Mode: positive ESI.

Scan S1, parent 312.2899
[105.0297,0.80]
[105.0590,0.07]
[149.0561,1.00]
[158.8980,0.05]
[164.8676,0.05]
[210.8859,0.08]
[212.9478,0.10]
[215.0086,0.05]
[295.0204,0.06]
Tentative composition C19H38NO2+. Much of the strong signal is not assigned to this ion. Retention time: 148 s.

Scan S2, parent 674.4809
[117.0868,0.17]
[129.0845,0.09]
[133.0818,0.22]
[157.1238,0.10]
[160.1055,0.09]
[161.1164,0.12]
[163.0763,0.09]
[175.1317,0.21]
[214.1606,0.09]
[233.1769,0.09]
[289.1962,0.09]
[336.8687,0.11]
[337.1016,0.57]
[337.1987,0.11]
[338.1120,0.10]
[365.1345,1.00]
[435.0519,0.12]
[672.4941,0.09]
Small ions: 161.1164 C8H17O3+, 160.1055 C6H14N3O2+. No formula scored well. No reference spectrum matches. Retention time: 578 s.

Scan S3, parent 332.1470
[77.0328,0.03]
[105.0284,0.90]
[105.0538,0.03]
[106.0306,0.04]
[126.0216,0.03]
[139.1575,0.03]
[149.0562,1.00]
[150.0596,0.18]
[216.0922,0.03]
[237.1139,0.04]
Tentative composition C18H22NO5+. Another ion of the same compound would help confirm this. Much of the strong signal is not assigned to this ion. Retention time: 605 s.

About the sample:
MS platform: maXis
Run type: blank
Title: Letrozole Treated Mice Fecal Metabolome
